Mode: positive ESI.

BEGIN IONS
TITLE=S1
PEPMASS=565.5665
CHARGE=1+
281.2944 27 C18H37N2+
282.2783 99 C18H36NO+
283.2807 5
299.3052 20 C18H39N2O+
309.3256 26 C20H41N2+
310.3094 100 C20H40NO+
311.3144 10
327.3359 21 C20H43N2O+
END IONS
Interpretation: [M+H]+ of C36H72N2O2; a weak lead is N-[2-(hexadecanoylamino)ethyl]octadecanamide, CCCCCCCCCCCCCCCCCC(=O)NCCNC(=O)CCCCCCCCCCCCCCC or something close to it. Class: Fatty Acyls. RT 4.7 min.
Candidates for C36H72N2O2 [M+H]+, with the chance of each: N-[2-(hexadecanoylamino)ethyl]octadecanamide, CCCCCCCCCCCCCCCCCC(=O)NCCNC(=O)CCCCCCCCCCCCCCC, p=0.49; none of these, p=0.51

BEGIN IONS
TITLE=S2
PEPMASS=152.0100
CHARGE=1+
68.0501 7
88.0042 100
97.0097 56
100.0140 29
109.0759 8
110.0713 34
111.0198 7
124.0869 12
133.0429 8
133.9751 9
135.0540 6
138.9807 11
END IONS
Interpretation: No confident formula. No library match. RT 4.6 min.

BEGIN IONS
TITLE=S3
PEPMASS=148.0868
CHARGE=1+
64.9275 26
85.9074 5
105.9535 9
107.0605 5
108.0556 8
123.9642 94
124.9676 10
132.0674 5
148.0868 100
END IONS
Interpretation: Tentative composition C8H10N3+. This scan alone may not settle the call. Some main peaks are unassigned, so the spectrum may be mixed. RT 4.7 min.

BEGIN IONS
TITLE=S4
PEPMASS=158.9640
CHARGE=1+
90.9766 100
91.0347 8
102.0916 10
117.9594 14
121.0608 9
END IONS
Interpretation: Likely inorganic or metal-containing ion. RT 4.9 min.

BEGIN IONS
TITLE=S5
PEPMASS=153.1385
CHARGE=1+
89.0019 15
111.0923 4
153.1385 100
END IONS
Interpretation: Tentative composition C9H17N2+. This scan alone may not settle the call. RT 4.9 min.

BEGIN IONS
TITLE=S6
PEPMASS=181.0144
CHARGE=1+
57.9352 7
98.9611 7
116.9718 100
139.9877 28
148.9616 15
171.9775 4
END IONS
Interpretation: Likely inorganic or metal-containing ion. RT 4.6 min.

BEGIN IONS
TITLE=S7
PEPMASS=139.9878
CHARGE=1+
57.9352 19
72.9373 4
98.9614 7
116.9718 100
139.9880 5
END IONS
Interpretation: Likely inorganic or metal-containing ion. This scan alone may not settle the call. RT 4.7 min.

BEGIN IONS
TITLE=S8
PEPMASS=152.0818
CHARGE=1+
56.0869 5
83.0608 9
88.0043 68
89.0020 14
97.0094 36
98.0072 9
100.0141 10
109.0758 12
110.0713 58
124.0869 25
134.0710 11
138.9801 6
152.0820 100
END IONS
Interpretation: Tentative composition C7H10N3O+. RT 4.8 min.

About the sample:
MS platform: Q Exactive
Study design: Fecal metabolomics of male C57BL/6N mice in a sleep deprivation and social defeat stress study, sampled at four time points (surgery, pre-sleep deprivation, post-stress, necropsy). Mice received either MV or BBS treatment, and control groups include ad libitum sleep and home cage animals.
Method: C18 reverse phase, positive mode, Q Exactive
Run type: blank
Project: ONR Primary - Stool
Keywords: sleep, GNPS, ONR, Stool, Metabolomics
